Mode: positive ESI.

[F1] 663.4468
(95.0873,5)
(145.1038,5)
(147.1143,8) C11H15+
(156.0885,6)
(165.0871,5)
(202.1138,6)
(221.1312,6)
(251.0474,16)
(283.2636,5)
(291.2170,5)
(307.1075,6)
(307.2605,7)
(310.2829,7)
(321.2304,6)
(327.0747,44)
(328.0791,11)
(365.1344,8)
(377.2324,5)
(383.1412,38) C22H24O4P+
(384.1439,15)
(385.1488,6)
(387.2060,6) C23H32O3P+
(403.1926,5)
(439.0722,6)
(439.2014,27) C26H32O4P+
(440.2039,16)
(495.2693,10)
(551.3284,9) C34H48O4P+ (C8H16 lost)
(552.3279,6)
(607.3885,22) C38H56O4P+ (C4H8 lost)
(621.9102,5)
(660.4476,7)
(660.4824,8)
(661.4728,10)
(661.5246,10)
(663.4532,100) C42H64O4P+ precursor
Annotation: Tentative composition C42H64O4P+. A better scan would help confirm this. Confidence 0.83. RT = 8.9 min.
Possible structures for C42H63O4P [M+H]+ (probability): Tris(2,4-di-tert-butylphenyl)phosphate, CC(C)(C)c1ccc(OP(=O)(Oc2ccc(C(C)(C)C)cc2C(C)(C)C)Oc2ccc(C(C)(C)C)cc2C(C)(C)C)c(C(C)(C)C)c1 (0.10) | tris[4-(2-methylheptan-2-yl)phenyl] phosphate, CCCCCC(C)(C)c1ccc(OP(=O)(Oc2ccc(C(C)(C)CCCCC)cc2)Oc2ccc(C(C)(C)CCCCC)cc2)cc1 (0.03) | other (0.87)

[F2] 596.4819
(93.0691,11) C7H9+
(111.0803,26) C7H11O+
(125.0671,9)
(125.0955,16) C8H13O+
(133.1015,13) C10H13+
(137.0947,17) C9H13O+
(149.1007,10)
(153.0862,19)
(165.0973,11)
(167.1071,26) C10H15O2+
(168.1448,10)
(169.0813,17)
(183.1009,50) C10H15O3+
(184.1039,10)
(195.0994,29) C11H15O3+
(209.1149,9) C12H17O3+
(211.1443,10)
(213.1114,35) C11H17O4+
(221.0750,9)
(233.2306,11)
(241.1380,9)
(277.1786,70) C17H25O3+
(278.1837,31)
(279.1804,19)
(283.3028,10)
(293.1732,13) C17H25O4+
(294.1806,9)
(295.1888,100) C17H27O4+
(296.1924,32)
(297.1994,22)
(305.2148,9)
(315.1483,10)
(362.8869,9)
(561.4524,14) C35H61O5+ (H2O + NH3 lost)
(580.4372,9)
(594.5116,20)
Annotation: Tentative composition C35H66NO6+. A better scan would help confirm this. Confidence 0.70. RT = 9.3 min

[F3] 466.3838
(91.0546,11) C7H7+
(93.0683,7) C7H9+
(99.0449,13) C5H7O2+
(100.0435,9)
(101.0583,10) C5H9O2+
(105.0685,21) C8H9+
(118.0728,7)
(119.0874,11)
(125.0960,6) C8H13O+
(129.0674,8) C10H9+
(133.0995,58) C10H13+
(135.1131,6)
(147.1168,10) C11H15+
(148.0814,6)
(148.1216,7)
(149.0968,8) C10H13O+
(157.0999,17) C12H13+
(158.1031,6)
(175.1105,23) C12H15O+
(176.1116,6)
(183.2132,7)
(187.1090,8) C13H15O+
(193.1217,100) C12H17O2+
(194.1222,34)
(195.1277,7)
(222.1345,8)
(310.1842,6)
(402.3745,6) C27H48NO+ (CH2O2 + H2O lost)
(405.3591,6)
(411.3712,7)
(422.3577,6) C26H48NO3+ (C2H4O lost)
(438.8679,6)
(463.3661,6)
Annotation: Tentative composition C28H52NO4+. A better scan would help confirm this. Confidence 0.63. RT = 8.9 min

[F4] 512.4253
(96.0552,6)
(99.0418,14) C5H7O2+
(101.0609,4) C5H9O2+
(105.0714,6)
(119.0769,5)
(125.0604,11) C7H9O2+
(129.0536,5) C6H9O3+
(130.0608,5)
(133.0995,10) C10H13+
(137.0543,5)
(143.0133,5)
(147.1187,9)
(151.1112,10) C10H15O+
(153.1244,6)
(157.0988,4) C12H13+
(175.1104,14) C12H15O+
(175.1393,4)
(176.1154,5)
(193.1217,60) C12H17O2+
(194.1258,9)
(195.1389,7) C12H19O2+
(209.1123,5)
(211.1322,100) C12H19O3+
(212.1364,17)
(213.1436,12)
(225.1283,6) C16H17O+
(228.1593,6) C12H22NO3+
(287.9259,5)
(336.7900,5)
(337.1148,4)
(337.2974,5)
(369.2353,5)
(400.4066,5)
(469.3615,10)
(479.4100,6)
(480.4119,5)
Annotation: Tentative composition C30H58NO5+. Confidence 0.55. RT = 9.0 min

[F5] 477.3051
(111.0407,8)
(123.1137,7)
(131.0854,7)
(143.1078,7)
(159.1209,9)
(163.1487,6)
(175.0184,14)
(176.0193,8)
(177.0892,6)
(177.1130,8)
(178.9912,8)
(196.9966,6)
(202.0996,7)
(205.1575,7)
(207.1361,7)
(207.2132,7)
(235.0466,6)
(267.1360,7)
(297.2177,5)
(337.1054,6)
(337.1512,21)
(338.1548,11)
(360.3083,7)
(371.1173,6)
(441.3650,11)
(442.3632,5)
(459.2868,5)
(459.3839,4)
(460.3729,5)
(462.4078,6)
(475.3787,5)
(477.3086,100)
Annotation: Tentative composition C26H47NaO4P+. A better scan would help confirm this. RT = 8.8 min

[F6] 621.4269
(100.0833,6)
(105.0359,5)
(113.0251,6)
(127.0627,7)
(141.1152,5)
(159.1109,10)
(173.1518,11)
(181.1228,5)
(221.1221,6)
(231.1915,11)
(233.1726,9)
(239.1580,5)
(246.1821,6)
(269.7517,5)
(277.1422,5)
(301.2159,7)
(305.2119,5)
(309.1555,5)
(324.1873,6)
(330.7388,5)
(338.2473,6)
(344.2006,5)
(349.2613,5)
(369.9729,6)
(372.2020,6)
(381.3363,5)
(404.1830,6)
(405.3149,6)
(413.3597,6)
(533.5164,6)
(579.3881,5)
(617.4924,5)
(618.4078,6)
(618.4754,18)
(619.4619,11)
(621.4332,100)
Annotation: Tentative composition C34H62NaO8+. This ion alone may not settle the call. RT = 9.0 min

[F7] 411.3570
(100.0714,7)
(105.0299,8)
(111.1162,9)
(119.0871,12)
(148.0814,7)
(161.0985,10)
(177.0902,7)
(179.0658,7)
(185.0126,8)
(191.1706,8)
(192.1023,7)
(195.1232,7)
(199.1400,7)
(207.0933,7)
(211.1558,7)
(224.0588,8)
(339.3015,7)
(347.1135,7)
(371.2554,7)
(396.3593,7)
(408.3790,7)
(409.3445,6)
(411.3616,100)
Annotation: Tentative composition C29H47O+. Possibly formed in the source. RT = 9.4 min

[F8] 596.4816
(101.0583,4)
(107.0842,14) C8H11+
(111.0789,7) C7H11O+
(114.0803,4)
(119.0850,6) C9H11+
(121.0992,5) C9H13+
(125.0592,6) C7H9O2+
(125.0933,8)
(126.1009,4)
(131.0821,5)
(137.1312,4) C10H17+
(139.1100,9) C9H15O+
(149.0939,5) C10H13O+
(153.0870,9)
(183.1001,30) C10H15O3+
(195.1003,8) C11H15O3+
(213.1105,13) C11H17O4+
(231.1342,4) C15H19O2+
(259.1709,8)
(275.1598,5) C17H23O3+
(277.1797,21) C17H25O3+
(278.1761,7) C16H24NO3+
(293.1740,7) C17H25O4+
(293.2083,5) C18H29O3+
(295.1880,100) C17H27O4+
(296.1928,17)
(297.1886,5)
(297.2344,4)
(312.2229,4)
(383.3193,4)
(593.4536,9)
(593.5045,7)
(594.4191,5)
(594.4543,4)
(594.5233,4)
(596.4890,4) C35H66NO6+ precursor
Annotation: Tentative composition C35H66NO6+. A better scan would help confirm this. Confidence 0.72. RT = 9.3 min

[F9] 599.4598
(91.0539,5) C7H7+
(96.0903,4)
(107.0489,5) C7H7O+
(109.0976,4)
(111.0869,4)
(123.1182,4)
(149.0993,4)
(149.1309,7) C11H17+
(153.0935,4)
(154.1151,4)
(168.1126,4)
(195.1152,4) C15H15+
(216.1746,4)
(225.1625,6) C17H21+
(233.1820,5)
(241.1856,5)
(244.1868,4)
(255.2038,4)
(263.1639,4) C16H23O3+
(277.1743,7)
(295.1877,16) C17H27O4+
(296.1917,7)
(297.2433,7) C18H33O3+
(301.2851,4) C22H37+
(302.0690,4)
(315.1624,5)
(345.1974,4)
(365.1335,7)
(366.1525,4)
(411.2043,4)
(411.3604,100) C29H47O+ (C9H16O4 lost)
(412.3651,23)
(413.3660,11)
(460.9642,4)
(482.3795,4)
(579.1445,4)
Annotation: Tentative composition C38H63O5+. A better scan would help confirm this. Confidence 0.62. RT = 9.4 min

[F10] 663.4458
(103.0729,6)
(137.1032,5)
(147.1176,10) C11H15+
(149.0968,5) C10H13O+
(157.0985,6) C12H13+
(203.1382,5)
(223.1461,5)
(233.0241,5)
(244.1618,5)
(247.1673,8)
(251.0480,11)
(261.0973,5)
(283.2290,5)
(283.2580,6)
(327.0790,52)
(328.0768,11)
(363.2450,5)
(371.2361,5)
(383.1374,47) C22H24O4P+
(384.1412,11)
(412.3701,5)
(439.2020,38) C26H32O4P+
(440.2051,10)
(440.2643,6)
(495.2672,7) C30H40O4P+ (C12H24 lost)
(551.3250,9) C34H48O4P+ (C8H16 lost)
(552.3291,7)
(570.7493,5)
(607.3868,42) C38H56O4P+ (C4H8 lost)
(608.3866,14)
(642.4294,7)
(659.9631,5)
(661.3786,6)
(661.4634,16)
(661.5324,7)
(663.4528,100) C42H64O4P+ precursor
Annotation: Tentative composition C42H64O4P+. A better scan would help confirm this. Confidence 0.80. RT = 8.9 min

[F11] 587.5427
(116.0788,6)
(119.0862,13) C9H11+
(123.9426,5)
(131.0788,6)
(149.0946,6)
(155.1016,8) C7H16NaO2+
(181.1232,11) C11H17O2+
(197.1840,6)
(202.1339,7)
(209.1185,6)
(227.2022,5)
(267.8096,6)
(279.2259,12) C16H32NaO2+
(283.2616,61) C18H35O2+
(284.2697,8)
(285.2668,7)
(305.2464,6)
(310.2758,6) C19H36NO2+
(319.2952,6)
(324.2524,7)
(337.1083,6)
(369.8896,6)
(389.3244,6)
(397.3698,5)
(398.3731,6) C26H49NNa+ (C10H23NO2 lost)
(401.3110,5)
(549.4452,10)
(550.4538,9)
(551.4553,15)
(567.4340,6)
(569.4164,5)
(570.4985,6)
(573.5466,6)
(582.2355,6)
(585.4117,7)
(587.5464,100) C36H72N2NaO2+ precursor
Annotation: [M+Na]+ of C36H72N2O2; a weak lead is N-[2-(hexadecanoylamino)ethyl]octadecanamide, CCCCCCCCCCCCCCCCCC(=O)NCCNC(=O)CCCCCCCCCCCCCCC or something close to it. This ion alone may not settle the call. Confidence 0.52. RT = 9.7 min

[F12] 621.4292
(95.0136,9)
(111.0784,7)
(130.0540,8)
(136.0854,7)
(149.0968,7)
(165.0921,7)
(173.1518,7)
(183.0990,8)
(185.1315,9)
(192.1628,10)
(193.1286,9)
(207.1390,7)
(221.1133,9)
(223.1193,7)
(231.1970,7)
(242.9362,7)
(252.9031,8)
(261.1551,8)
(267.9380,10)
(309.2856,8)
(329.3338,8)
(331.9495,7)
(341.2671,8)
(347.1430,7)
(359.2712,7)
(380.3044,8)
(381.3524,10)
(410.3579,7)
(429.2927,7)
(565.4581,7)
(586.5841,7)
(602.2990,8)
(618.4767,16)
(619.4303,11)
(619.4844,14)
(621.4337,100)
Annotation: The ion is C34H62NaO8+. This ion alone may not settle the call. RT = 9.0 min

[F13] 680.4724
(147.1151,3)
(243.0913,3)
(251.0437,11) C12H12O4P+
(283.2639,8)
(295.1908,3)
(327.0757,28)
(328.0812,5)
(337.1038,27)
(338.1063,10)
(344.2303,4)
(363.2582,3)
(365.1360,52)
(366.1385,19)
(367.1365,5)
(383.1399,46) C22H24O4P+
(384.1429,10)
(423.3647,3)
(439.2029,47) C26H32O4P+
(440.2021,14)
(495.2640,24) C30H40O4P+ (C12H27N lost)
(496.2685,8)
(551.3369,3)
(607.3922,8) C38H56O4P+ (C4H11N lost)
(608.3843,5) C37H55NO4P+ (C5H12 lost)
(663.3489,3)
(663.4522,100) C42H64O4P+ (NH3 lost)
(664.4533,55)
(665.4608,11)
(677.4515,3)
Annotation: [M+NH4]+ of C42H63O4P; best candidate, uncertain: Tris(2,4-di-tert-butylphenyl)phosphate, CC(C)(C)c1ccc(OP(=O)(Oc2ccc(C(C)(C)C)cc2C(C)(C)C)Oc2ccc(C(C)(C)C)cc2C(C)(C)C)c(C(C)(C)C)c1. A better scan would help confirm this. Confidence 0.56. RT = 8.9 min.
Possible structures for C42H63O4P [M+NH4]+ (probability): Tris(2,4-di-tert-butylphenyl)phosphate, CC(C)(C)c1ccc(OP(=O)(Oc2ccc(C(C)(C)C)cc2C(C)(C)C)Oc2ccc(C(C)(C)C)cc2C(C)(C)C)c(C(C)(C)C)c1 (0.56) | other (0.44)

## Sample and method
Species: Homo sapiens
MS platform: maXis
Study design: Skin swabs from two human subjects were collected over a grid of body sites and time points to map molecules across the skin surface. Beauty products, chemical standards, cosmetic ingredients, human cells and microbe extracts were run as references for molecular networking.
Sample metadata: material: skin swab
Project: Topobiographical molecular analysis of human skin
